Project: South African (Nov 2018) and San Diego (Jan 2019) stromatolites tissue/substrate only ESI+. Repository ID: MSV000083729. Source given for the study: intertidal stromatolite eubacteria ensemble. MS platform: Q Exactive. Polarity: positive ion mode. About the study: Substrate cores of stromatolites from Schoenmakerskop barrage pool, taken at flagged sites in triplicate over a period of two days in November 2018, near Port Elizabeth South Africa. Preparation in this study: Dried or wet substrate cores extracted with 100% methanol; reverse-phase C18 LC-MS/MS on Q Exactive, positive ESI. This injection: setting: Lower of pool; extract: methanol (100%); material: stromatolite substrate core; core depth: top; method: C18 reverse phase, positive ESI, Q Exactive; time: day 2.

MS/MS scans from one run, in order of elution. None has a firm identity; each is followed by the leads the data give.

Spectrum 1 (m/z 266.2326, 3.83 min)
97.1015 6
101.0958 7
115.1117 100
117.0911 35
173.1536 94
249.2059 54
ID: [M+NH4]+ of C13H28O4, probably Tri(propylene glycol) butyl ether, CCCCOCC(C)OCC(C)OCC(C)O.
Structure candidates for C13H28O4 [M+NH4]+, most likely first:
Tri(propylene glycol) butyl ether, CCCCOCC(C)OCC(C)OCC(C)O 71%
3-[3-(3-butoxypropoxy)propoxy]propan-1-ol, CCCCOCCCOCCCOCCCO 8%
something else 21%
Peak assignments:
97.1015 C7H13+
101.0958 C6H13O+
115.1117 C7H15O+
117.0911 C6H13O2+
173.1536 C10H21O2+ (loss of C3H11NO2)
249.2059 C13H29O4+ (loss of NH3)

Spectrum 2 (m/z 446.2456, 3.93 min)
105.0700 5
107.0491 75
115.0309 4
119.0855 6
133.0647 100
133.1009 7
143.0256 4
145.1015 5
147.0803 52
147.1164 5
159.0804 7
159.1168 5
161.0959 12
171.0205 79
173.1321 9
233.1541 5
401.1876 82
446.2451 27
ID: Precursor loses C2H7N to 401.1876. Candidate ion formulas, none certain: C25H37NO4P+, score 0.70; C26H37ClNO3+, score 0.13. If right, neutral C25H36NO4P, [M+H]+. Assuming C25H37NO4P+: fragments: 401.1876 C23H30O4P+, 173.1321 C13H17+, 171.0205 C7H8O3P+, 161.0959 C11H13O+, 159.1168 C12H15+, 159.0804 C11H11O+, 147.1164 C11H15+, 147.0803 C10H11O+, 145.1015 C11H13+, 133.1009 C10H13+, 133.0647 C9H9O+, 119.0855 C9H11+, 107.0491 C7H7O+, 105.0700 C8H9+.

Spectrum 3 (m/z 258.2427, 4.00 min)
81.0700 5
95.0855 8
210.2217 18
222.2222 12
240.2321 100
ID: Tentatively the lipid SPB 15:1;O2 (C15H31NO2, [M+H]+).
Peak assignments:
81.0700 C6H9+
95.0855 C7H11+
210.2217 C14H28N+ (loss of CH4O2)
222.2222 C15H28N+ (loss of 2 H2O)
240.2321 C15H30NO+ (loss of H2O)

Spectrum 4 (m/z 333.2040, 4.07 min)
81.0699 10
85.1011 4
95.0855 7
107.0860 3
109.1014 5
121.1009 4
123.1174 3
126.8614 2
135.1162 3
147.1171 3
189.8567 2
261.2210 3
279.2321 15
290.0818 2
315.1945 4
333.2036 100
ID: C18H30NaO4+; most likely C18H30O4 as [M+Na]+. No structure assigned. Another ion of the same compound would help confirm this.
Peak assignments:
81.0699 C6H9+
85.1011 C6H13+
95.0855 C7H11+
107.0860 C8H11+
109.1014 C8H13+
121.1009 C9H13+
123.1174 C9H15+
135.1162 C10H15+
147.1171 C11H15+
333.2036 C18H30NaO4+ precursor

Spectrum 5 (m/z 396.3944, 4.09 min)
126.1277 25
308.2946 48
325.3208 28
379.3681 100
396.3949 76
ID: C24H50N3O+; most likely C24H49N3O as [M+H]+. No structure assigned.
Peak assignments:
126.1277 C8H16N+
308.2946 C20H38NO+ (loss of C4H12N2)
325.3208 C20H41N2O+ (loss of C4H9N)
379.3681 C24H47N2O+ (loss of NH3)
396.3949 C24H50N3O+ precursor

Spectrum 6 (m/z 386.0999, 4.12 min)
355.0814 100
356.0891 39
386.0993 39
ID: Precursor loses CH2O to 356.0891. Candidate ion formulas, none certain: C16H21NO8P+, score 0.67; C21H17NNaO5+, score 0.11; C17H21ClNO7+, score 0.08.

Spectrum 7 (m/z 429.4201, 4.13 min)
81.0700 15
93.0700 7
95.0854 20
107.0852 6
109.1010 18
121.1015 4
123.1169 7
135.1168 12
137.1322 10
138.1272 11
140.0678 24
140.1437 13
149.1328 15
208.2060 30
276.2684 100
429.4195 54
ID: [M+H]+ of C29H52N2; a weak lead is CC(C)=CCNCCCCN(CC=C(C)C)CC1C(C)=CCC2C(C)(C)CCCC12C or something close to it.
Structure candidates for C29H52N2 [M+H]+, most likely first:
CC(C)=CCNCCCCN(CC=C(C)C)CC1C(C)=CCC2C(C)(C)CCCC12C 19%
CC(C)=CCCC(C)=CCCC(C)=CCNCCCCNCC=C(C)CCC=C(C)C (in silico) 10%
something else 71%
Peak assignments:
81.0700 C6H9+
93.0700 C7H9+
95.0854 C7H11+
107.0852 C8H11+
109.1010 C8H13+
121.1015 C9H13+
123.1169 C9H15+
135.1168 C10H15+
137.1322 C10H17+
138.1272 C9H16N+
140.1437 C9H18N+
149.1328 C11H17+
208.2060 C14H26N+
276.2684 C19H34N+
429.4195 C29H53N2+ precursor

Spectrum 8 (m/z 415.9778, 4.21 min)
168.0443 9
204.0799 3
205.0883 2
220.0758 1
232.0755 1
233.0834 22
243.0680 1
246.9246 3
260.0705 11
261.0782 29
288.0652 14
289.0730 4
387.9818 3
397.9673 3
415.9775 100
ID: Precursor loses H2O to 397.9673. Candidate ion formulas, none certain: C18H11BrNO6+, score 0.09.

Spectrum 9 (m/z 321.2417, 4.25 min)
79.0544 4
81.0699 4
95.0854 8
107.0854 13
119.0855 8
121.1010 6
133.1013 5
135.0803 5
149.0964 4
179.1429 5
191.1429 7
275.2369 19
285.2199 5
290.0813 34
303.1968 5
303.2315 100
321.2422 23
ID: [M+H]+ of C20H32O3; a weak lead is 12,15-Epoxy-13,14-dimethyloctadeca-12,14,16-trienoic acid, CC=Cc1oc(CCCCCCCCCCC(=O)O)c(C)c1C or something close to it.
Structure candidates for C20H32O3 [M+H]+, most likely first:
12,15-Epoxy-13,14-dimethyloctadeca-12,14,16-trienoic acid, CC=Cc1oc(CCCCCCCCCCC(=O)O)c(C)c1C 54%
6-Oxocativic acid, CC1=CC(=O)C2C(C)(C)CCCC2(C)C1CCC(C)CC(=O)O 6%
something else 40%
Peak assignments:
79.0544 C6H7+
81.0699 C6H9+
95.0854 C7H11+
107.0854 C8H11+
119.0855 C9H11+
121.1010 C9H13+
133.1013 C10H13+
135.0803 C9H11O+
149.0964 C10H13O+
179.1429 C12H19O+
191.1429 C13H19O+
275.2369 C19H31O+ (loss of CH2O2)
303.2315 C20H31O2+ (loss of H2O)
321.2422 C20H33O3+ precursor

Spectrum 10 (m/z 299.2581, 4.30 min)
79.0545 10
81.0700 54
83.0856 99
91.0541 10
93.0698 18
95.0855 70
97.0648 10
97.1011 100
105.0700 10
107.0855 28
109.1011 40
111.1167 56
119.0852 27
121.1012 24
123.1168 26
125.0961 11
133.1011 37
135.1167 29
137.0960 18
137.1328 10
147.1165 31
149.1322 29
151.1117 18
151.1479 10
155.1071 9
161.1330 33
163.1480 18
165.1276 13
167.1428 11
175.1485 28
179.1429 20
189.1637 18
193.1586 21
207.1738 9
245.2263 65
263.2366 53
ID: C18H35O3+; most likely C18H34O3 as [M+H]+. No structure assigned.
Structure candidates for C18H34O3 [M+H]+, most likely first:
FA 18:1+1O, CCCCCCCCC1OC1CCCCCCCC(=O)O 15%
10-Oxooctadecanoic acid, CCCCCCCCC(=O)CCCCCCCCC(=O)O 5%
12-Oxooctadecanoic acid, CCCCCCC(=O)CCCCCCCCCCC(=O)O 4%
something else 76%
Peak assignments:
79.0545 C6H7+
81.0700 C6H9+
83.0856 C6H11+
91.0541 C7H7+
93.0698 C7H9+
95.0855 C7H11+
97.0648 C6H9O+
97.1011 C7H13+
105.0700 C8H9+
107.0855 C8H11+
109.1011 C8H13+
111.1167 C8H15+
119.0852 C9H11+
121.1012 C9H13+
123.1168 C9H15+
125.0961 C8H13O+
133.1011 C10H13+
135.1167 C10H15+
137.0960 C9H13O+
137.1328 C10H17+
147.1165 C11H15+
149.1322 C11H17+
151.1117 C10H15O+
151.1479 C11H19+
155.1071 C9H15O2+
161.1330 C12H17+
163.1480 C12H19+
167.1428 C11H19O+
245.2263 C18H29+ (loss of 3 H2O)
263.2366 C18H31O+ (loss of 2 H2O)

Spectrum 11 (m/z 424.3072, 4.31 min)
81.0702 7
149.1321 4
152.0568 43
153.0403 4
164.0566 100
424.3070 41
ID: Tentative composition C25H38N5O+.
Structure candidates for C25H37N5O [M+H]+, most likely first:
C=C1CCCC2C1(C)CCC(C)C2(C)CCC1(C)CCn2cnc3ncnc(c32)N1O 17%
C=C1CCC2C(C)(C)CCCC2(C)C1CCC(C)=CCn1c(=O)[nH]c2ncnc(N)c21 (in silico) 6%
something else 77%
Peak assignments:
81.0702 C6H9+
149.1321 C11H17+
152.0568 C5H6N5O+
164.0566 C6H6N5O+
424.3070 C25H38N5O+ precursor

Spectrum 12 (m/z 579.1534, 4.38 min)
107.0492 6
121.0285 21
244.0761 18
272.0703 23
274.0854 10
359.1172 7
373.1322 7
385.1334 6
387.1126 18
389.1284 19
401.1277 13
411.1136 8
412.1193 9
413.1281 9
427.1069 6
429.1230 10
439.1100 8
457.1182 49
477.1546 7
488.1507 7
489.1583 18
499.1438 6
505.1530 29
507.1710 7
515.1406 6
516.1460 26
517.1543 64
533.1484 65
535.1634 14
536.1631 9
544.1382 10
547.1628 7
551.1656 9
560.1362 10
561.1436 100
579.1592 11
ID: C36H23N2O6+; most likely C36H22N2O6 as [M+H]+. No structure assigned.
Peak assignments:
107.0492 C7H7O+
121.0285 C7H5O2+
244.0761 C17H10NO+
272.0703 C18H10NO2+
274.0854 C18H12NO2+
359.1172 C25H15N2O+
373.1322 C26H17N2O+
385.1334 C27H17N2O+
387.1126 C26H15N2O2+
389.1284 C26H17N2O2+
401.1277 C27H17N2O2+
411.1136 C28H15N2O2+
413.1281 C28H17N2O2+
427.1069 C28H15N2O3+
429.1230 C28H17N2O3+
457.1182 C29H17N2O4+
489.1583 C34H21N2O2+ (loss of C2H2O4)
499.1438 C35H19N2O2+ (loss of CH4O4)
505.1530 C34H21N2O3+ (loss of C2H2O3)
507.1710 C34H23N2O3+ (loss of C2O3)
515.1406 C35H19N2O3+ (loss of CH2O2 + H2O)
516.1460 C35H20N2O3+•
517.1543 C35H21N2O3+ (loss of CH2O3)
533.1484 C35H21N2O4+ (loss of CH2O2)
535.1634 C35H23N2O4+ (loss of CO2)
561.1436 C36H21N2O5+ (loss of H2O)
579.1592 C36H23N2O6+ precursor

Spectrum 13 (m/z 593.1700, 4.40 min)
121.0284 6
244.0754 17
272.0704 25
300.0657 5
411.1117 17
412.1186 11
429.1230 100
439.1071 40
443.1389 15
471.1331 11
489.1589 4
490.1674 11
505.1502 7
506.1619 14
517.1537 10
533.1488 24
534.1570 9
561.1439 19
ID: Precursor loses CH4O to 561.1439, C2H4O2 to 533.1488. Candidate ion formulas, none certain: C29H29N4O8S+, score 0.17.

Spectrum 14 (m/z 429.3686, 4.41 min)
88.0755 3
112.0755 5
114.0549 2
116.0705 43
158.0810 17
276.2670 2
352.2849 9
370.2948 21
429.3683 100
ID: Tentative composition C24H49N2O4+. Class: Carboxylic acids and derivatives.
Peak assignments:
88.0755 C4H10NO+
112.0755 C6H10NO+
114.0549 C5H8NO2+
116.0705 C5H10NO2+
158.0810 C7H12NO3+
352.2849 C21H38NO3+ (loss of C3H11NO)
370.2948 C21H40NO4+ (loss of C3H9N)
429.3683 C24H49N2O4+ precursor

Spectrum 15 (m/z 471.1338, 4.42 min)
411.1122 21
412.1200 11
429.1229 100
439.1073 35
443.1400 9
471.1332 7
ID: Precursor loses CH4O to 439.1073, C2H2O to 429.1229, C2H4O2 to 411.1122. Candidate ion formulas, none certain: C17H27O15+, score 0.74; C30H19N2O4+, score 0.24. If right, neutral C17H26O15, [M+H]+. Assuming C17H27O15+: assigned ions: 443.1400 C16H27O14+, 439.1073 C16H23O14+, 429.1229 C15H25O14+, 411.1122 C15H23O13+.

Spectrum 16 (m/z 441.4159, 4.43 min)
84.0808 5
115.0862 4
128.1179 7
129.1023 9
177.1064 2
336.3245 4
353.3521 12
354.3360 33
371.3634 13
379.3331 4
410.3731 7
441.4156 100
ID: Precursor loses CH5N to 410.3731. By mass alone: 129.1023 C6H13N2O+, 128.1179 C6H14N3+, 115.0862 C5H11N2O+, 84.0808 C5H10N+. Commonly read as 84.0808 (lysine or pipecolate immonium), though other structures fit. Candidate ion formulas, none certain: C25H53N4O2+, score 0.44.
